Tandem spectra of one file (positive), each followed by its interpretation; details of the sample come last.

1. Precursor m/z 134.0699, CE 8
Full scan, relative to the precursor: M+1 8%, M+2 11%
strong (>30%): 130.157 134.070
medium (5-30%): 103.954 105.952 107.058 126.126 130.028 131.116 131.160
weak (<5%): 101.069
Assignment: Mass differences fit HCN to 107.058. Formula: undetermined. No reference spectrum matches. Eluted at 1378 s.

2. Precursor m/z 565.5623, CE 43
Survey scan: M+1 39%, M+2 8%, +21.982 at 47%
strong (>30%): 282.277 [C18H36NO+] 310.308 [C20H40NO+] 311.310
medium (5-30%): 133.084 221.020 235.059 281.291 283.280 309.323 [C20H41N2+] 559.513
Assignment: [M+H]+ of C36H72N2O2; a weak lead is N-[2-(hexadecanoylamino)ethyl]octadecanamide, CCCCCCCCCCCCCCCCCC(=O)NCCNC(=O)CCCCCCCCCCCCCCC or something close to it. Class: Fatty Acyls. Eluted at 1373 s.
Structure candidates for C36H72N2O2 [M+H]+, most likely first: N-[2-(hexadecanoylamino)ethyl]octadecanamide, CCCCCCCCCCCCCCCCCC(=O)NCCNC(=O)CCCCCCCCCCCCCCC (64%) | other (36%)

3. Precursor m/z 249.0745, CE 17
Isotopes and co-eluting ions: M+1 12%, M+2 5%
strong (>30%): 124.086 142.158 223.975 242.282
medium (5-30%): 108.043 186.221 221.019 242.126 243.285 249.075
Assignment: Small ions: 124.086 C6H10N3+. Formula: undetermined. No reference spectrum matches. Eluted at 1380 s.

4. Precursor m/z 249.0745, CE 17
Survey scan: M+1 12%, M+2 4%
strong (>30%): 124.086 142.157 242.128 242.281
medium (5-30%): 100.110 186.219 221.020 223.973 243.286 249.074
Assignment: Small ions: 124.086 C6H10N3+, 100.110 C6H14N+. Formula: undetermined. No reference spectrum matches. Eluted at 1371 s.

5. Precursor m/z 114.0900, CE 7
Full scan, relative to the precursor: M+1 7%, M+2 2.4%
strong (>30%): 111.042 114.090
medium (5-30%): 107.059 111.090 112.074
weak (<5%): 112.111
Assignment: Tentative composition C6H12NO+. Possibly formed in the source. Eluted at 1377 s.

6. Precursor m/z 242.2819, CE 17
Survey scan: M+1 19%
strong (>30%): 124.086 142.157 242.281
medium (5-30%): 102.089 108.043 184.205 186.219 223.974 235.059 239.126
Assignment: Tentative composition C16H36N+. Eluted at 1371 s.

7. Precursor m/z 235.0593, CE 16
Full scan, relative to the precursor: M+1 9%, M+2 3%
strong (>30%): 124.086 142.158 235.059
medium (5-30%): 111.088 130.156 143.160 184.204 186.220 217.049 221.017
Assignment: Mass differences fit H2O to 217.049. Small ions: 124.086 C6H10N3+. Formula: undetermined. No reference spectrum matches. Eluted at 1379 s.

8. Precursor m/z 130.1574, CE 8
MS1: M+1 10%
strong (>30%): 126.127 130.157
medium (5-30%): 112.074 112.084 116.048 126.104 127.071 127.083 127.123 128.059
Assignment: Formula: undetermined. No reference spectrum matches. Eluted at 1376 s.

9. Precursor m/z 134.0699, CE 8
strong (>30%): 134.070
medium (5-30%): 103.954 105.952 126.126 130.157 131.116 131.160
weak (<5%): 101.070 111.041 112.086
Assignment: Formula: undetermined. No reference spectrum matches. Eluted at 1369 s.

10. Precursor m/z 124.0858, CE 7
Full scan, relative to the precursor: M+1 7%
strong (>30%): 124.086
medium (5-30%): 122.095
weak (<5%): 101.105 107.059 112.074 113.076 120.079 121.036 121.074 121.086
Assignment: Tentative composition C6H10N3+. The call may need more than this one scan. Eluted at 1367 s.

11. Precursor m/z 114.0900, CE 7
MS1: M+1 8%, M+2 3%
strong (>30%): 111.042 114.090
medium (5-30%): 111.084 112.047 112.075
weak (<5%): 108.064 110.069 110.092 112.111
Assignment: Tentative composition C6H12NO+. Possibly formed in the source. Eluted at 1368 s.

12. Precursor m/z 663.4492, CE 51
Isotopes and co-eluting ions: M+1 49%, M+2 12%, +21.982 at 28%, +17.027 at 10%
strong (>30%): 327.075 [C18H16O4P+] 383.137 [C22H24O4P+] 439.200 [C26H32O4P+] 495.263 [C30H40O4P+ (C12H24 lost)]
medium (5-30%): 112.894 138.904 251.044 [C12H12O4P+] 282.276 384.141 440.201
Assignment: [M+H]+ of C42H63O4P; a weak lead is Tris(2,4-di-tert-butylphenyl)phosphate, CC(C)(C)c1ccc(OP(=O)(Oc2ccc(C(C)(C)C)cc2C(C)(C)C)Oc2ccc(C(C)(C)C)cc2C(C)(C)C)c(C(C)(C)C)c1 or something close to it. Eluted at 1372 s.
Structure candidates for C42H63O4P [M+H]+, most likely first: Tris(2,4-di-tert-butylphenyl)phosphate, CC(C)(C)c1ccc(OP(=O)(Oc2ccc(C(C)(C)C)cc2C(C)(C)C)Oc2ccc(C(C)(C)C)cc2C(C)(C)C)c(C(C)(C)C)c1 (39%) | other (61%)

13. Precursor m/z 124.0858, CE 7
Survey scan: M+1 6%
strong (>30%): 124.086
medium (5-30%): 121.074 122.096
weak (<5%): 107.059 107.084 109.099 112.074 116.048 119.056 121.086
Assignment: Tentative composition C6H10N3+. The call may need more than this one scan. Eluted at 1376 s.

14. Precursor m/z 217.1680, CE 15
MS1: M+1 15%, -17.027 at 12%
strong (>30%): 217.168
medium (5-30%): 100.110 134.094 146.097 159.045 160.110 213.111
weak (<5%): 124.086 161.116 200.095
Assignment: Tentative composition C14H21N2+. Eluted at 1376 s.

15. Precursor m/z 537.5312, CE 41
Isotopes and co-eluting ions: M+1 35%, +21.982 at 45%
strong (>30%): 282.276 [C18H36NO+]
medium (5-30%): 112.895 133.084 281.291 [C18H37N2+] 283.280
weak (<5%): 147.066 221.019 235.060
Assignment: [M+H]+ of C34H68N2O2; a weak lead is N-[2-(hexadecanoylamino)ethyl]hexadecanamide, CCCCCCCCCCCCCCCC(=O)NCCNC(=O)CCCCCCCCCCCCCCC or something close to it. Class: Fatty Acyls. A better scan would help confirm this. Eluted at 1372 s.
Structure candidates for C34H68N2O2 [M+H]+, most likely first: N-[2-(hexadecanoylamino)ethyl]hexadecanamide, CCCCCCCCCCCCCCCC(=O)NCCNC(=O)CCCCCCCCCCCCCCC (61%) | 2-hexyl-N-[2-(2-hexyldecanoylamino)ethyl]decanamide, CCCCCCCCC(CCCCCC)C(=O)NCCNC(=O)C(CCCCCC)CCCCCCCC (3%) | other (36%)

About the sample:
Sample origin: Homo sapiens
Instrument: Agilent 6550 QTOF
Clinical group: unexplained infertility
Method: HILIC positive mode
Material: follicular fluid
Sample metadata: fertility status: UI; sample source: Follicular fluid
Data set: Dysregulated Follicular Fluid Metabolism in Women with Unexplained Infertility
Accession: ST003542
